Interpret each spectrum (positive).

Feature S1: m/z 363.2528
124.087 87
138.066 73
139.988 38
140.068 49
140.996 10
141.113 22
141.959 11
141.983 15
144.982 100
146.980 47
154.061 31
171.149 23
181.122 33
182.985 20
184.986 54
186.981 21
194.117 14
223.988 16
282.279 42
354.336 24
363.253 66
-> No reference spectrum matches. No confident formula. Small ions: 141.113 C6H13N4+, 138.066 C6H8N3O+, 124.087 C6H10N3+.

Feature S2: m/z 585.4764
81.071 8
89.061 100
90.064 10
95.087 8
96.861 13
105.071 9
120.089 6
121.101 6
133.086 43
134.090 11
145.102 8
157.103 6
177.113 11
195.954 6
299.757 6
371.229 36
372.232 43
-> [M+NH4]+ of C30H62O9; a weak lead is CCCCCCCCCCCCCCOCCOCCOCCOCCOCCOCCOCCOCCO or something close to it. The selected precursor is its M+1 isotope peak. Estimated probability 0.52.

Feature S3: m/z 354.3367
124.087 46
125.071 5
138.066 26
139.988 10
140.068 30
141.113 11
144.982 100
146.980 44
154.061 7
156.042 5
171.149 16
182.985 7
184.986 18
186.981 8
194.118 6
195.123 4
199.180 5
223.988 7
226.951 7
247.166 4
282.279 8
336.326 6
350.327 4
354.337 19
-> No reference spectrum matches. No confident formula. Small ions: 141.113 C6H13N4+, 138.066 C6H8N3O+, 124.087 C6H10N3+.

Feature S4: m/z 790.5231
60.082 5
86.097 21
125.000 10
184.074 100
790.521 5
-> Tentative composition C41H77NO11P+. Estimated probability 0.80.
Peak assignments: 790.521 = precursor; 184.074 = C5H15NO4P+; 125.000 = C2H6O4P+; 86.097 = C5H12N+; 60.082 = C3H10N+

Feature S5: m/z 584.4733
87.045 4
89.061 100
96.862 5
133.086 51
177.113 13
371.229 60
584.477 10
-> [M+NH4]+ of C30H62O9; a weak lead is CCCCCCCCCCCCCCOCCOCCOCCOCCOCCOCCOCCOCCO or something close to it. Estimated probability 0.60.
Peak assignments: 584.477 = precursor; 371.229 = C16H35O9+; 177.113 = C8H17O4+; 133.086 = C6H13O3+; 89.061 = C4H9O2+; 87.045 = C4H7O2+
Chance of each structure for C30H62O9 [M+NH4]+: CCCCCCCCCCCCCCOCCOCCOCCOCCOCCOCCOCCOCCO (0.60); other (0.40)

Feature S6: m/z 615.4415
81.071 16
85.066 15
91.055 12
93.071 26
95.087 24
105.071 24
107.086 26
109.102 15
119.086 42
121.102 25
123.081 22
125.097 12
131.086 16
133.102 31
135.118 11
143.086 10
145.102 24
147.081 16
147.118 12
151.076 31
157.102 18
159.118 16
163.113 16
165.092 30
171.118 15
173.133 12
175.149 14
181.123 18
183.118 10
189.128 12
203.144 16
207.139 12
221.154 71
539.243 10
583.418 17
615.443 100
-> Tentative composition C41H59O4+. Estimated probability 0.64.
Peak assignments: 615.443 = precursor; 583.418 = C40H55O3+; 221.154 = C14H21O2+; 207.139 = C13H19O2+; 203.144 = C14H19O+; 189.128 = C13H17O+; 183.118 = C14H15+; 181.123 = C11H17O2+; 175.149 = C13H19+; 173.133 = C13H17+; 171.118 = C13H15+; 165.092 = C10H13O2+; 163.113 = C11H15O+; 159.118 = C12H15+; 157.102 = C12H13+; 151.076 = C9H11O2+; 147.118 = C11H15+; 147.081 = C10H11O+; 145.102 = C11H13+; 143.086 = C11H11+; 135.118 = C10H15+; 133.102 = C10H13+; 131.086 = C10H11+; 125.097 = C8H13O+; 123.081 = C8H11O+; 121.102 = C9H13+; 119.086 = C9H11+; 109.102 = C8H13+; 107.086 = C8H11+; 105.071 = C8H9+; 95.087 = C7H11+; 93.071 = C7H9+; 91.055 = C7H7+; 85.066 = C5H9O+; 81.071 = C6H9+

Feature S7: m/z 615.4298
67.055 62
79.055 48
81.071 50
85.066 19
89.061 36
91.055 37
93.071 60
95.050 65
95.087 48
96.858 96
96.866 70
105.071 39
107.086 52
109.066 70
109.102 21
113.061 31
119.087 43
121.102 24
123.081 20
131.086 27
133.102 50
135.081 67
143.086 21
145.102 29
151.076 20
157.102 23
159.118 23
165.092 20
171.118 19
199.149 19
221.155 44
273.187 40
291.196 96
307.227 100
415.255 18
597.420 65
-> Ion C37H59O7+, likely [M+H]+ of C37H58O7; structure open. Estimated probability 0.77.
Peak assignments: 597.420 = C37H57O6+; 307.227 = C19H31O3+; 291.196 = C18H27O3+; 273.187 = C18H25O2+; 221.155 = C14H21O2+; 199.149 = C15H19+; 171.118 = C13H15+; 165.092 = C10H13O2+; 159.118 = C12H15+; 157.102 = C12H13+; 151.076 = C9H11O2+; 145.102 = C11H13+; 143.086 = C11H11+; 135.081 = C9H11O+; 133.102 = C10H13+; 131.086 = C10H11+; 123.081 = C8H11O+; 121.102 = C9H13+; 119.087 = C9H11+; 113.061 = C6H9O2+; 109.102 = C8H13+; 109.066 = C7H9O+; 107.086 = C8H11+; 105.071 = C8H9+; 95.087 = C7H11+; 95.050 = C6H7O+; 93.071 = C7H9+; 91.055 = C7H7+; 85.066 = C5H9O+; 81.071 = C6H9+; 79.055 = C6H7+; 67.055 = C5H7+

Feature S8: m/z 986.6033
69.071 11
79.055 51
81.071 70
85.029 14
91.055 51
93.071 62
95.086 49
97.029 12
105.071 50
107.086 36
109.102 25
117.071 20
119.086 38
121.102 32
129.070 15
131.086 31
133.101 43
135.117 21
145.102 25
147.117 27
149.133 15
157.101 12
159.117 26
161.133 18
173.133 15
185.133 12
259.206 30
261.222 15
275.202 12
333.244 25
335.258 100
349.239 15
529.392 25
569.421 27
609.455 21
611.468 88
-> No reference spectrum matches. No confident formula. Small ions: 173.133 C13H17+, 161.133 C12H17+, 159.117 C12H15+, 157.101 C12H13+, 149.133 C11H17+, 147.117 C11H15+, 145.102 C11H13+, 135.117 C10H15+, 133.101 C10H13+, 131.086 C10H11+, 129.070 C10H9+, 121.102 C9H13+, 119.086 C9H11+, 117.071 C9H9+, 109.102 C8H13+, 107.086 C8H11+, 105.071 C8H9+, 97.029 C5H5O2+, 95.086 C7H11+, 93.071 C7H9+, 91.055 C7H7+, 85.029 C4H5O2+, 81.071 C6H9+, 79.055 C6H7+, 69.071 C5H9+.

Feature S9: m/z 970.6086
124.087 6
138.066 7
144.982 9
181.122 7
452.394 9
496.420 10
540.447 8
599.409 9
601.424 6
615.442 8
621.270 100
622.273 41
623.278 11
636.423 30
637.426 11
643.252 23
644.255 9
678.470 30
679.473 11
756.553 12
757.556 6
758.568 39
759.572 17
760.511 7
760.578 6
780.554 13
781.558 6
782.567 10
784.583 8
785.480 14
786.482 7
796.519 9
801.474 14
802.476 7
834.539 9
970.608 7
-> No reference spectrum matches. No confident formula. Small ions: 138.066 C6H8N3O+, 124.087 C6H10N3+.

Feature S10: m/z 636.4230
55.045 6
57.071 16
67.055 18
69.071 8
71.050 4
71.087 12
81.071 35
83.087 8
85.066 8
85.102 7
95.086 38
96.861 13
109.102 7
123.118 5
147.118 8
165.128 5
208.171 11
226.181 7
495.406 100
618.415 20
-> Tentatively the lipid PE 27:1;O (C32H62NO9P, [M+H]+). Estimated probability 0.63.
Peak assignments: 618.415 = C32H61NO8P+; 495.406 = C30H55O5+; 226.181 = C13H24NO2+; 208.171 = C13H22NO+; 165.128 = C11H17O+; 147.118 = C11H15+; 123.118 = C9H15+; 109.102 = C8H13+; 95.086 = C7H11+; 85.102 = C6H13+; 85.066 = C5H9O+; 83.087 = C6H11+; 81.071 = C6H9+; 71.087 = C5H11+; 71.050 = C4H7O+; 69.071 = C5H9+; 67.055 = C5H7+; 57.071 = C4H9+

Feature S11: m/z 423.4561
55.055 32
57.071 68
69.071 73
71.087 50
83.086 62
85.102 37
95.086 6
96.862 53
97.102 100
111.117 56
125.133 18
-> Ion C29H59O+, likely [M+H]+ of C29H58O; structure open. Estimated probability 0.74.
Peak assignments: 125.133 = C9H17+; 111.117 = C8H15+; 97.102 = C7H13+; 95.086 = C7H11+; 85.102 = C6H13+; 83.086 = C6H11+; 71.087 = C5H11+; 69.071 = C5H9+; 57.071 = C4H9+; 55.055 = C4H7+

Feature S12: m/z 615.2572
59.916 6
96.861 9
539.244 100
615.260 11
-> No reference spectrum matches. Ranked ion formulas (unconfirmed): C34H40NaO9+ (69% of fragment height); C36H39O9+ (69% of fragment height).

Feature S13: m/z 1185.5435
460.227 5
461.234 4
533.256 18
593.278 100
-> Tentative composition C70H73N8O10+. Some main peaks are unassigned, so the spectrum may be mixed.

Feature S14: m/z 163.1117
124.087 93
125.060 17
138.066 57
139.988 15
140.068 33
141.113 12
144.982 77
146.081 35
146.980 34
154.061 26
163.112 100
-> The ion is C11H15O+. A better scan would help confirm this. Some main peaks are unassigned, so the spectrum may be mixed.

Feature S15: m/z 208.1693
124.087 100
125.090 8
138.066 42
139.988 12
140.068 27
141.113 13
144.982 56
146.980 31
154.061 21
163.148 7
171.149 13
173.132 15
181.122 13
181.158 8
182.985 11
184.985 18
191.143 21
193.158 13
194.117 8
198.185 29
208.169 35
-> The ion is C13H22NO+. A better scan would help confirm this. Some main peaks are unassigned, so the spectrum may be mixed.

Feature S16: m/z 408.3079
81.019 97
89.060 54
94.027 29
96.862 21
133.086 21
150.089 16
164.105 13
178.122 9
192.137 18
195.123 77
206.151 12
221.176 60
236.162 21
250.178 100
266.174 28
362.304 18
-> Tentative composition C22H43NNaO4+. Estimated probability 0.67.
Peak assignments: 362.304 = C21H41NNaO2+; 266.174 = C13H25NNaO3+; 221.176 = C11H25O4+; 192.137 = C10H19NNaO+; 164.105 = C8H15NNaO+; 150.089 = C7H13NNaO+; 94.027 = C3H5NNaO+; 81.019 = CH5O4+
